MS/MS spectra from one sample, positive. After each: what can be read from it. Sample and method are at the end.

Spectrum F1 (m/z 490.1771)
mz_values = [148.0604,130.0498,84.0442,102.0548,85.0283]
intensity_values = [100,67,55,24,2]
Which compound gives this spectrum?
Reads as magnesium adduct ion (MgC17H30N4O11+). tR 0.8 min.

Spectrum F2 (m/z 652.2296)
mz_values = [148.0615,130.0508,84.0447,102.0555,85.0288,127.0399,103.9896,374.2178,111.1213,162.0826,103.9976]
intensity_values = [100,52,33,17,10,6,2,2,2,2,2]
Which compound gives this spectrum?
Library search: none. No confident formula. By mass alone: 148.0615 C6H6N5+, 85.0288 C4H5O2+, 84.0447 C4H6NO+. Commonly read as 84.0447 (glutamate or glutamine fragment), though other structures fit. tR 0.8 min.

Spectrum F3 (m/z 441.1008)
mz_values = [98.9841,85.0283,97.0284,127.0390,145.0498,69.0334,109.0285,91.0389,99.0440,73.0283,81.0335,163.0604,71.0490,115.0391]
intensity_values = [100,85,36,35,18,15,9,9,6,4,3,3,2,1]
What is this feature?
Likely formula C12H25O15P ([M+H]+, ion C12H26O15P+). tR 0.8 min.
Fragment ions: 69.0334 C4H5O+; 85.0283 C4H5O2+; 91.0389 C3H7O3+; 97.0284 C5H5O2+; 98.9841 H4O4P+; 99.0440 C5H7O2+; 109.0285 C6H5O2+; 127.0390 C6H7O3+; 145.0498 C6H9O4+

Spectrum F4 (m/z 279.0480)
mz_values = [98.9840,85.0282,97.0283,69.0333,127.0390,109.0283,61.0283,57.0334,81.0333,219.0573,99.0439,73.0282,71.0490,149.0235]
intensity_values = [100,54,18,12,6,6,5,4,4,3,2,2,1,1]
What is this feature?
Tentatively O=P(O)(O)OC(O)C(O)C(O)C(O)C(O)CO (C6H15O10P, [M+H]+). Likely class: Organic phosphoric acids and derivatives. tR 0.8 min.
Fragment ions: 57.0334 C3H5O+; 61.0283 C2H5O2+; 69.0333 C4H5O+; 85.0282 C4H5O2+; 97.0283 C5H5O2+; 98.9840 H4O4P+; 109.0283 C6H5O2+; 127.0390 C6H7O3+
Candidates for C6H15O10P [M+H]+, with the chance of each: O=P(O)(O)OC(O)C(O)C(O)C(O)C(O)CO: 54%; other: 46%

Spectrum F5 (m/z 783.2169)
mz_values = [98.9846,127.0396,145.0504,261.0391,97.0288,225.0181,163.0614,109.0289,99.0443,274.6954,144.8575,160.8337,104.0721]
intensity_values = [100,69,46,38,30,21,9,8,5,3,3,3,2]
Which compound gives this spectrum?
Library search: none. No confident formula. By mass alone: 145.0504 C7H5N4+, 97.0288 C5H5O2+. tR 0.8 min.

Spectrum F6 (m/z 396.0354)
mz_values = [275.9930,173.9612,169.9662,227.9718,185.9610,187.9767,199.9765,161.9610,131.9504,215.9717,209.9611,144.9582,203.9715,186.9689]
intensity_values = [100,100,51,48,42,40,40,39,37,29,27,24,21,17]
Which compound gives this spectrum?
Reads as inorganic or metal-containing ion. tR 0.8 min.

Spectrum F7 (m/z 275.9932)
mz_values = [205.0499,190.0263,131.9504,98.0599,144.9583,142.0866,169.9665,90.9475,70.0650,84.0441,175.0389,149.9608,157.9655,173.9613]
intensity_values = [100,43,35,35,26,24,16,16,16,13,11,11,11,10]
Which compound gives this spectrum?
Reads as iron adduct ion (FeC9H11NO4Na+). tR 0.9 min.

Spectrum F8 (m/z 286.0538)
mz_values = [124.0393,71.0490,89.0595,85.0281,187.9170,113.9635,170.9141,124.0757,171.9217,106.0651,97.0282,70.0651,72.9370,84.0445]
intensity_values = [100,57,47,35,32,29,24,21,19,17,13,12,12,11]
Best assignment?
Tentative composition C9H13NNaO8+. The call may need more than this one scan. tR 0.9 min.
Fragment ions: 70.0651 C4H8N+; 71.0490 C4H7O+; 84.0445 C4H6NO+; 85.0281 C4H5O2+; 89.0595 C4H9O2+; 97.0282 C5H5O2+; 106.0651 C7H8N+; 124.0393 C6H6NO2+; 124.0757 C7H10NO+

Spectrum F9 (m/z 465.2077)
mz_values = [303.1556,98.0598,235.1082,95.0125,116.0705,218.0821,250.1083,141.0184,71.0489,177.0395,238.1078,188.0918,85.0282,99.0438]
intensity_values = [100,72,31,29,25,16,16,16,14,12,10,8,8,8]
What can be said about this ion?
[M+H]+ of C19H32N2O11; a weak lead is COC1=C(NC(CCC(N)=O)COC2OC(CO)C(O)C(O)C2O)CC(O)(CO)CC1=O or something close to it. tR 0.9 min.
Fragment ions: 71.0489 C4H7O+; 85.0282 C4H5O2+; 95.0125 C5H3O2+; 98.0598 C5H8NO+; 99.0438 C5H7O2+; 116.0705 C5H10NO2+; 141.0184 C6H5O4+; 177.0395 C6H9O6+; 188.0918 C8H14NO4+; 235.1082 C12H15N2O3+; 238.1078 C12H16NO4+; 303.1556 C13H23N2O6+
Candidates for C19H32N2O11 [M+H]+, with the chance of each: COC1=C(NC(CCC(N)=O)COC2OC(CO)C(O)C(O)C2O)CC(O)(CO)CC1=O: 26%; COC1=C(NC(CCC(N)=O)COC2C(CO)OC(O)C(O)C2O)CC(O)(CO)CC1=O: 13%; other: 61%

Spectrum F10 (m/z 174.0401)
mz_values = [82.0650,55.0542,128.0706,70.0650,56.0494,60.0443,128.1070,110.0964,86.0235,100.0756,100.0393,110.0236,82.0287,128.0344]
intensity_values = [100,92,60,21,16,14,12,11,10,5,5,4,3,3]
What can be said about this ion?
Tentative composition C6H8NO5+. tR 0.9 min.
Fragment ions: 55.0542 C4H7+; 56.0494 C3H6N+; 60.0443 C2H6NO+; 86.0235 C3H4NO2+; 100.0393 C4H6NO2+
Candidates for C6H9NO6 [M+H-H2O]+, with the chance of each: 2-amino-3-(2-carboxyacetyl)oxypropanoic acid, NC(COC(=O)CC(=O)O)C(=O)O: 15%; O=C(O)CC(=O)NC(CO)C(=O)O (in silico): 7%; other: 78%

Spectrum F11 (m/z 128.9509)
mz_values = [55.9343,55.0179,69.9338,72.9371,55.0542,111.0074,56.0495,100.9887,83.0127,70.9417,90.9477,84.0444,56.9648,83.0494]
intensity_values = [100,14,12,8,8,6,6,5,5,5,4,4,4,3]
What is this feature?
Reads as iron adduct ion (FeC2H3NO2+). tR 0.9 min.

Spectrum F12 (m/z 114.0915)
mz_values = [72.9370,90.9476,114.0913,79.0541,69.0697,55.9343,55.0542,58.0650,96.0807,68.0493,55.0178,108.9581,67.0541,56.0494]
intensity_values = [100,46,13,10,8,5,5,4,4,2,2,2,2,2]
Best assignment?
Ion formula C6H12NO+; adduct and structure open. Some main peaks are unassigned, so the spectrum may be mixed. tR 0.9 min.

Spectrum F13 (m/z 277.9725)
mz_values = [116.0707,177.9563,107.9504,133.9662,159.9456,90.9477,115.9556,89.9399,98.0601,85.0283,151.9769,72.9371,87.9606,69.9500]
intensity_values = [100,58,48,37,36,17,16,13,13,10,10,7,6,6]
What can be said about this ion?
Reads as inorganic or metal-containing ion. tR 0.9 min.

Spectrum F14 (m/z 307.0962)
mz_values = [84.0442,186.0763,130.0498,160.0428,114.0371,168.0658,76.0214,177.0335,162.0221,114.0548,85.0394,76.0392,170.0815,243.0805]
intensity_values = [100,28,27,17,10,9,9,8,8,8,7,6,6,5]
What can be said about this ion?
Likely formula C11H18N2O6S ([M+H]+, ion C11H19N2O6S+). Likely class: Carboxylic acids and derivatives. tR 0.9 min.
Fragment ions: 76.0214 C2H6NS+; 76.0392 C2H6NO2+; 84.0442 C4H6NO+; 85.0394 C3H5N2O+; 114.0371 C5H8NS+; 114.0548 C5H8NO2+; 130.0498 C5H8NO3+; 160.0428 C6H10NO2S+; 162.0221 C5H8NO3S+; 168.0658 C8H10NO3+; 170.0815 C8H12NO3+; 177.0335 C5H9N2O3S+; 186.0763 C8H12NO4+; 243.0805 C10H15N2O3S+

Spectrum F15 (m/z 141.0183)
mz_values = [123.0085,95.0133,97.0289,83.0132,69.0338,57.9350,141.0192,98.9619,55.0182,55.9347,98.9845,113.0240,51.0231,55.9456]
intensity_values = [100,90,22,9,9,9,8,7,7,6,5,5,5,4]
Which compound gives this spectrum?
Likely formula C6H4O4 ([M+H]+, ion C6H5O4+). tR 1.0 min.
Fragment ions: 51.0231 C4H3+; 55.0182 C3H3O+; 69.0338 C4H5O+; 83.0132 C4H3O2+; 95.0133 C5H3O2+; 97.0289 C5H5O2+; 113.0240 C5H5O3+; 141.0192 C6H5O4+ (precursor)

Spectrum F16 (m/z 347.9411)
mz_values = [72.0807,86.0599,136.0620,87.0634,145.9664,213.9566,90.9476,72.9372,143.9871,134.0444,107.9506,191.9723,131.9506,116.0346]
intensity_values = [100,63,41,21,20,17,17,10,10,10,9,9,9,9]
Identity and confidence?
Reads as inorganic or metal-containing ion. This scan alone may not settle the call. tR 1.0 min.

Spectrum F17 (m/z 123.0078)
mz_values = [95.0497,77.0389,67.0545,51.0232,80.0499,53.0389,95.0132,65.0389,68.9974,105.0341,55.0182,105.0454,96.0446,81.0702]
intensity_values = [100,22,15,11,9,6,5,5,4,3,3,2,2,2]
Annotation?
Tentative composition C6H3O3+. Some main peaks are unassigned, so the spectrum may be mixed. tR 1.0 min.

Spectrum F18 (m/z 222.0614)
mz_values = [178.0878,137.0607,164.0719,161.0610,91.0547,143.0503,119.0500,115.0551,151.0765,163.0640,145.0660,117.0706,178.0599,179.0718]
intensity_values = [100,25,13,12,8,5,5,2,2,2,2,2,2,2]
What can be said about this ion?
Ion formula C7H12NO7+; adduct and structure open. This scan alone may not settle the call. Some main peaks are unassigned, so the spectrum may be mixed. tR 1.0 min.

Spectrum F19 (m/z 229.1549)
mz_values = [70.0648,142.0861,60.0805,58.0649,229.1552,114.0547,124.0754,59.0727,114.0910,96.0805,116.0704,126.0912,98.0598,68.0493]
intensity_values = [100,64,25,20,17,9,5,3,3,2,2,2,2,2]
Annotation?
Tentatively Tmap, CC(C(=O)N1CCCC1C(=O)[O-])[N+](C)(C)C (C11H21N2O3, [M]+). Likely class: Carboxylic acids and derivatives. tR 1.0 min.
Fragment ions: 58.0649 C3H8N+; 60.0805 C3H10N+; 70.0648 C4H8N+; 114.0547 C5H8NO2+; 124.0754 C7H10NO+; 142.0861 C7H12NO2+; 229.1552 C11H21N2O3+ (precursor)
Candidates for C11H20N2O3 [M]+, with the chance of each: Tmap, CC(C(=O)N1CCCC1C(=O)[O-])[N+](C)(C)C: 70%; other: 30%

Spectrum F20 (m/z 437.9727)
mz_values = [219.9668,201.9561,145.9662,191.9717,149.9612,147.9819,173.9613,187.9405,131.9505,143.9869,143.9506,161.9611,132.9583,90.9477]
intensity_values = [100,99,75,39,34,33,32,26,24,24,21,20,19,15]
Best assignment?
Reads as inorganic or metal-containing ion. tR 1.0 min.

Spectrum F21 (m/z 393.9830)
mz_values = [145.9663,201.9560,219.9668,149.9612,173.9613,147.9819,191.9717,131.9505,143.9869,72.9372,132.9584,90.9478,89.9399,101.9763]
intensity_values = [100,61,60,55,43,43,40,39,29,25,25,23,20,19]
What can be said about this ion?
Reads as inorganic or metal-containing ion. tR 1.0 min.

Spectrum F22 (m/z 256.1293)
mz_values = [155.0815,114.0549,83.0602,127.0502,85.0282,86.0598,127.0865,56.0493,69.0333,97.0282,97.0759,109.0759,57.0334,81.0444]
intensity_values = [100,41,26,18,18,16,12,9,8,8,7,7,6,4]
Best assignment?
Likely formula C11H17N3O4 ([M+H]+, ion C11H18N3O4+). Likely class: Carboxylic acids and derivatives. tR 1.0 min.
Fragment ions: 56.0493 C3H6N+; 57.0334 C3H5O+; 69.0333 C4H5O+; 81.0444 C4H5N2+; 83.0602 C4H7N2+; 85.0282 C4H5O2+; 86.0598 C4H8NO+; 97.0282 C5H5O2+; 97.0759 C5H9N2+; 109.0759 C6H9N2+; 114.0549 C5H8NO2+; 127.0502 C5H7N2O2+; 127.0865 C6H11N2O+; 155.0815 C7H11N2O2+

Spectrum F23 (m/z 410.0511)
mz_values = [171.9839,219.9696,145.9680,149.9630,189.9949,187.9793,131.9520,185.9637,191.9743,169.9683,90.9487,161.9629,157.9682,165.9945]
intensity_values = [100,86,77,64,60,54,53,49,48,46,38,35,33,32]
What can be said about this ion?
Reads as inorganic or metal-containing ion. tR 1.0 min.

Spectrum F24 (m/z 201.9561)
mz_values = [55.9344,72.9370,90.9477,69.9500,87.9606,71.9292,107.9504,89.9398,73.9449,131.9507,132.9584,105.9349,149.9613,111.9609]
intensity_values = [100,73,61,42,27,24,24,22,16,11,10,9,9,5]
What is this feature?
Reads as inorganic or metal-containing ion. tR 1.0 min.

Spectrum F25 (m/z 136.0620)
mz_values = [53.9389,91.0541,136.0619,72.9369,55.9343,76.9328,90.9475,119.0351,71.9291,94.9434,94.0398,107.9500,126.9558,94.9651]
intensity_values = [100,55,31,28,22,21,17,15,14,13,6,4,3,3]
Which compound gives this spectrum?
Ion formula C5H6N5+; adduct and structure open. Some main peaks are unassigned, so the spectrum may be mixed. tR 1.0 min.

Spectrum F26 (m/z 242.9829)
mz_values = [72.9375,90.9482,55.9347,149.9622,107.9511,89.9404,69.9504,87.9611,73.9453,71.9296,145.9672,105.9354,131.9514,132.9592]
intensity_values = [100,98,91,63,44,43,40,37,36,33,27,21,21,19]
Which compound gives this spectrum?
Reads as inorganic or metal-containing ion. tR 1.0 min.

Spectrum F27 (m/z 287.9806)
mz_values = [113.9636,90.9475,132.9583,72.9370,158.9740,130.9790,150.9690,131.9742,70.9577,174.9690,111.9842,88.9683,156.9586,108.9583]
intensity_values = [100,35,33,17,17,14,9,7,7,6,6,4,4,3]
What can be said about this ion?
Reads as inorganic or metal-containing ion. tR 1.0 min.

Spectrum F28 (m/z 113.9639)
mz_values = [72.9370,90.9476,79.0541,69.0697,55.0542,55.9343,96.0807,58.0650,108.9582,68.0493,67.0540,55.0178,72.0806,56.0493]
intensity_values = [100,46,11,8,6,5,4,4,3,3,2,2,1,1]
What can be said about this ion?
Reads as iron adduct ion (FeC2H4NO+). tR 1.1 min.

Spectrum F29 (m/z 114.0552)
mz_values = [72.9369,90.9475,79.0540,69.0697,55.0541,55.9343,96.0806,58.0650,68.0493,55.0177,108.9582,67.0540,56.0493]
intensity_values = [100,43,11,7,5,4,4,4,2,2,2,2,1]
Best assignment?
Tentative composition C5H8NO2+. Some main peaks are unassigned, so the spectrum may be mixed. tR 1.1 min.

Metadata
Species: Piper
Instrument: Orbitrap ID-X
Preparation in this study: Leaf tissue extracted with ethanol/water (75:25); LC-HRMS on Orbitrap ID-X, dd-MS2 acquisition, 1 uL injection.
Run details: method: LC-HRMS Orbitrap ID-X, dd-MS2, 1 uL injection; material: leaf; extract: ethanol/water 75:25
Data set: Piper Plants LC-HRMS Screening
MassIVE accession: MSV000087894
